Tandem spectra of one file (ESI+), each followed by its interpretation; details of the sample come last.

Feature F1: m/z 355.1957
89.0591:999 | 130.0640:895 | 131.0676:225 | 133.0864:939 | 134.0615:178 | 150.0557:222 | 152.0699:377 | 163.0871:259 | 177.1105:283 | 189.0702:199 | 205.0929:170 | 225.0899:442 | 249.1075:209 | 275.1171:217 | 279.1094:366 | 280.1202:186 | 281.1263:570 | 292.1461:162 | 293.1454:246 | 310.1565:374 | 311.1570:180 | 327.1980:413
Tentative composition C15H31O9+. A better scan would help confirm this. Some main peaks are unassigned, so the spectrum may be mixed. Eluted at 2.7 min.

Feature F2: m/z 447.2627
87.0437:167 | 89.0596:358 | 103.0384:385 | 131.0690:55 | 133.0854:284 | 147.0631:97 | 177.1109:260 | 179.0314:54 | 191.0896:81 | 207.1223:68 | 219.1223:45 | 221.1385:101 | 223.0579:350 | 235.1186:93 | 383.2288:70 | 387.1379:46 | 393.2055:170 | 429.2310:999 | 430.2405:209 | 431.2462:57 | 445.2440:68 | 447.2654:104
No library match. Formula: undetermined. By mass alone: 103.0384 C4H7O3+, 89.0596 C4H9O2+, 87.0437 C4H7O2+. Commonly read as 89.0596 (polyethylene glycol unit), though other structures fit. Eluted at 2.7 min.

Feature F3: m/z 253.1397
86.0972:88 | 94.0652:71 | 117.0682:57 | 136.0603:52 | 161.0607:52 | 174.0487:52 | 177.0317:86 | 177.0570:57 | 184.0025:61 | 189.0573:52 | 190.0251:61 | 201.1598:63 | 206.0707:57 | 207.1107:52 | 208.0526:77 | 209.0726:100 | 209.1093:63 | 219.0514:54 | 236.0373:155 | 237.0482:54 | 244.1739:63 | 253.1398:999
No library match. Formula: undetermined. By mass alone: 86.0972 C5H12N+. Commonly read as 86.0972 (leucine or isoleucine immonium), though other structures fit. Eluted at 2.7 min.

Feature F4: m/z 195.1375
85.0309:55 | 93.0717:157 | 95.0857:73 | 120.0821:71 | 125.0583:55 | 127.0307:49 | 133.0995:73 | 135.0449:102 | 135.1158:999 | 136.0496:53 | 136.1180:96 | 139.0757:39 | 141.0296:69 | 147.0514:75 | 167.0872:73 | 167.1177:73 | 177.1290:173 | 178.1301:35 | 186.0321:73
Likely formula C12H18O2 ([M+H]+, ion C12H19O2+). A better scan would help confirm this. Eluted at 2.7 min.
Candidates for C12H18O2 [M+H]+, with the chance of each: C=C(C)C1CC=C(C)C(OC(C)=O)C1: 0.21; C=C(COC(C)=O)C1CC=C(C)CC1: 0.03; 2-[(1R)-2-pent-2-enylcyclopent-2-en-1-yl]acetic acid, CCC=CCC1=CCCC1CC(=O)O: 0.03; none of these: 0.73

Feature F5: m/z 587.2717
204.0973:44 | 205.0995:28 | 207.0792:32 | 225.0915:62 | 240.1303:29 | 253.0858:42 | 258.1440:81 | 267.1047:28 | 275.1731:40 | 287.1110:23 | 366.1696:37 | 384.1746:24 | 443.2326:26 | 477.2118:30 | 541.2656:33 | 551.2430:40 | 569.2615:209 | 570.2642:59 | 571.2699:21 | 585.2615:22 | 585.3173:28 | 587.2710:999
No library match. Formula candidates: C32H40N2NaO7+, score 0.23; C29H39N4O9+, score 0.23. Mass differences fit H2O to 569.2615, CH2O2 to 541.2656. Eluted at 2.7 min.

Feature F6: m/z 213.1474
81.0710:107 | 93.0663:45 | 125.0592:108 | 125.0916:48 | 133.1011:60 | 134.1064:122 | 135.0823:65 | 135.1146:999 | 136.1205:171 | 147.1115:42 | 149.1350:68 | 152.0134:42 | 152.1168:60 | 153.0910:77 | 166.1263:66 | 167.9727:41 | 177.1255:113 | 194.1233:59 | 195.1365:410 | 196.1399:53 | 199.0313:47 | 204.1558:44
The ion is C12H21O3+. A better scan would help confirm this. Some main peaks are unassigned, so the spectrum may be mixed. Eluted at 2.7 min.

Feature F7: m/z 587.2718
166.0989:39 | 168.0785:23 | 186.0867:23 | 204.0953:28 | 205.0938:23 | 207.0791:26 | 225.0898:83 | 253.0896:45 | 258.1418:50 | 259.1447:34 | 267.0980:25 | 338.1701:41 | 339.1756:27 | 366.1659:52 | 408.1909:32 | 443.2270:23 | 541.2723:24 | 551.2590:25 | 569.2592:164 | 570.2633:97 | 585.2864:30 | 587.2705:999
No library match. Formula: undetermined. Mass differences fit H2O to 569.2592. Eluted at 2.7 min.

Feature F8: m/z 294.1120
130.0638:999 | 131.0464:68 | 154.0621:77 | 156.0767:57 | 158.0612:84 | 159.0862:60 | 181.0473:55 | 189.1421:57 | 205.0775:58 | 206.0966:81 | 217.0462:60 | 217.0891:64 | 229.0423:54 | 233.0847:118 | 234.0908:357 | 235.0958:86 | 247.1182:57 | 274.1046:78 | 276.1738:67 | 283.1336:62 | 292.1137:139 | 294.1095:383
Tentative composition C18H16NO3+. Eluted at 2.8 min.

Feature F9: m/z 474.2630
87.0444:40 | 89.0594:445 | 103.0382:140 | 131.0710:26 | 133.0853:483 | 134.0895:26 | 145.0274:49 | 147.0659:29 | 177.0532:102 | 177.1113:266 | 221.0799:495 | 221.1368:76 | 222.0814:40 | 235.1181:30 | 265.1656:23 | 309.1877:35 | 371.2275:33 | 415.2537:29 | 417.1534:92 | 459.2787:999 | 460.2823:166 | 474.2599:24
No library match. Formula: undetermined. By mass alone: 103.0382 C4H7O3+, 89.0594 C4H9O2+. Commonly read as 89.0594 (polyethylene glycol unit), though other structures fit. Eluted at 2.8 min.

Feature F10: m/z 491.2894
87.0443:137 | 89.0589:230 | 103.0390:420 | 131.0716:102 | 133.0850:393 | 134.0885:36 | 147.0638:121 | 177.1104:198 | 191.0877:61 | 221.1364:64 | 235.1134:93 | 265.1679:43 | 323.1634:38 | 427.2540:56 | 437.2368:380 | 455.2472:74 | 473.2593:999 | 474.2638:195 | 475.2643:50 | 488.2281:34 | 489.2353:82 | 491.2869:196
Tentative composition C28H44O5P+. The call may need more than this one scan. Eluted at 2.8 min.

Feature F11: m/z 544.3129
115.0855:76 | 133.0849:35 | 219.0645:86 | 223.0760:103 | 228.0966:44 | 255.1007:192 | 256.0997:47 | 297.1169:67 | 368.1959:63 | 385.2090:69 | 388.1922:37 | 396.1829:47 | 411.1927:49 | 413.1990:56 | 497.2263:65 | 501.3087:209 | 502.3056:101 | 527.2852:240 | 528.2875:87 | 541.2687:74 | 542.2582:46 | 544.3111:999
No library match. Formula candidates: C28H42N5O6+, score 0.12; C33H42N3O4+, score 0.08. Mass differences fit NH3 to 527.2852, HNCO to 501.3087. By mass alone: 115.0855 C5H11N2O+. Eluted at 2.8 min.

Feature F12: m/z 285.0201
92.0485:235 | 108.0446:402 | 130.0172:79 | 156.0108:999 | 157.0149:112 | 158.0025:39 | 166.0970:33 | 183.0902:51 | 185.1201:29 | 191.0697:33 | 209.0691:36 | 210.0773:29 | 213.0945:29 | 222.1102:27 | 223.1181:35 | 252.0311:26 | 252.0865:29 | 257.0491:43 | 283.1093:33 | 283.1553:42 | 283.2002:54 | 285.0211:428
[M+H]+ of C10H9ClN4O2S, probably Sulfachloropyridazine, Nc1ccc(S(=O)(=O)Nc2ccc(Cl)nn2)cc1. Class: Benzene and substituted derivatives. Eluted at 2.8 min.
Candidates for C10H9ClN4O2S [M+H]+, with the chance of each: Sulfachloropyridazine, Nc1ccc(S(=O)(=O)Nc2ccc(Cl)nn2)cc1: 0.87; Sulfaclozine, Nc1ccc(S(=O)(=O)Nc2cncc(Cl)n2)cc1: 0.04; none of these: 0.09

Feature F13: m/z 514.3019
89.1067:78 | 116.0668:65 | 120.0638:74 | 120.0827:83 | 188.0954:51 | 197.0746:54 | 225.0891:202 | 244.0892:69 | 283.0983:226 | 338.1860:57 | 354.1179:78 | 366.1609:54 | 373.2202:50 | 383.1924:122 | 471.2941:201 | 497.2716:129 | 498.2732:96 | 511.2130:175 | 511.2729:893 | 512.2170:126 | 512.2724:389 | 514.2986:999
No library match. Formula: undetermined. Mass differences fit NH3 to 497.2716, HNCO to 471.2941. By mass alone: 89.1067 C4H13N2+. Eluted at 2.8 min.

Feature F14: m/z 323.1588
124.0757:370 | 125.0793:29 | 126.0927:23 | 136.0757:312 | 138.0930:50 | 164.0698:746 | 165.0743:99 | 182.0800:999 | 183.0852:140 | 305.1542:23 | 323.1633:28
Tentative composition C16H23N2O5+. Eluted at 2.8 min.

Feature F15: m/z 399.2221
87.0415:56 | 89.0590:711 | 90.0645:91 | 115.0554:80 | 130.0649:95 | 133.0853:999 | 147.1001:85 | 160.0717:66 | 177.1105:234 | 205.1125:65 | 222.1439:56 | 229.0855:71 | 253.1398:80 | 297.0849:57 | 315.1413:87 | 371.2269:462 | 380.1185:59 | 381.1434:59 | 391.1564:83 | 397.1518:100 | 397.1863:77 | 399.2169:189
Likely formula C17H34O10 ([M+H]+, ion C17H35O10+). A better scan would help confirm this. Eluted at 2.8 min.
Candidates for C17H34O10 [M+H]+, with the chance of each: O=C(O)CCOCCOCCOCCOCCOCCOCCOCCO: 0.31; COC(=O)COCCOCCOCCOCCOCCOCCOCCO: 0.04; none of these: 0.65

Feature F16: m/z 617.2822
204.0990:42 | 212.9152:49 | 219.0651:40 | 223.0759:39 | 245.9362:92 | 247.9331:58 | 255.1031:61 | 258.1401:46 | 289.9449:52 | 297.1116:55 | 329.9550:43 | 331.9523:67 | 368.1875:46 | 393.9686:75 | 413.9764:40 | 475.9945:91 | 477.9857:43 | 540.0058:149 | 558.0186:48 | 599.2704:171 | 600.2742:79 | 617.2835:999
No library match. Formula: undetermined. Mass differences fit H2O to 599.2704. Eluted at 2.8 min.

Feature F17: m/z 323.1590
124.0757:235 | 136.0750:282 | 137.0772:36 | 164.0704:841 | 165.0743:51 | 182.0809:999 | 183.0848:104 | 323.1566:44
Tentative composition C16H23N2O5+. Eluted at 2.8 min.

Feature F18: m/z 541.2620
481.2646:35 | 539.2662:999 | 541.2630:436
The ion is C22H46KO12+. This ion alone may not settle the call. Some main peaks are unassigned, so the spectrum may be mixed. Eluted at 2.8 min.

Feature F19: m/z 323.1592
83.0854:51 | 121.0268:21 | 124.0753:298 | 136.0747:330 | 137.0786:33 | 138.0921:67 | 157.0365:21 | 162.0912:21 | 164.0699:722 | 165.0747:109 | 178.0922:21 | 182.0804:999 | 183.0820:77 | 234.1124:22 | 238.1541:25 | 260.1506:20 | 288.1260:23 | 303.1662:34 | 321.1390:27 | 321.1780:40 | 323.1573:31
Tentative composition C16H23N2O5+. Eluted at 2.8 min.

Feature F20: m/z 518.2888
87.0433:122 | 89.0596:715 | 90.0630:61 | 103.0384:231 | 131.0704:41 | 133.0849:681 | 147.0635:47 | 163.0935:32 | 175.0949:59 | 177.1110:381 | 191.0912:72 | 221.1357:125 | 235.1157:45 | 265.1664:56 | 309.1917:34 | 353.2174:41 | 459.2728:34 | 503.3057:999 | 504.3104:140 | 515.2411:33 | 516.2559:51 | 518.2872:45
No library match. Formula: undetermined. By mass alone: 103.0384 C4H7O3+, 89.0596 C4H9O2+, 87.0433 C4H7O2+. Commonly read as 89.0596 (polyethylene glycol unit), though other structures fit. Eluted at 2.9 min.

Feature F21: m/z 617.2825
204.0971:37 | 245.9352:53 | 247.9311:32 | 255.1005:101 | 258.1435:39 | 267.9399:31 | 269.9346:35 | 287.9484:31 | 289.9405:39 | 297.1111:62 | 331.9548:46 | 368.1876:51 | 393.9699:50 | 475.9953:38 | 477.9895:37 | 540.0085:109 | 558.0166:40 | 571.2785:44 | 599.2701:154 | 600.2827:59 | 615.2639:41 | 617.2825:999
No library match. Formula: undetermined. Mass differences fit H2O to 599.2701, CH2O2 to 571.2785. Eluted at 2.9 min.

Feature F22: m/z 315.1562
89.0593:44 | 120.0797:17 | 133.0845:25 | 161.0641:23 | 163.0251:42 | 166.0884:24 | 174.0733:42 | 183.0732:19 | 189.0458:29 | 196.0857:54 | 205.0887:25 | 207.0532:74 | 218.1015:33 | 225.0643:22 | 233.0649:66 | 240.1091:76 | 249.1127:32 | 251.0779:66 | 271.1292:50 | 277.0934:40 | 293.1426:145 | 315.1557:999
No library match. Formula: undetermined. By mass alone: 89.0593 C4H9O2+. Commonly read as 89.0593 (polyethylene glycol unit), though other structures fit. Eluted at 3.0 min.

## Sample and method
Sample origin: Homo sapiens
Mass spectrometer: maXis impact HD
Sample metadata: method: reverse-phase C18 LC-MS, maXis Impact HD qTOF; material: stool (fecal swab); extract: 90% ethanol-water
Dataset: American Gut Phase 1 - Metabolomics
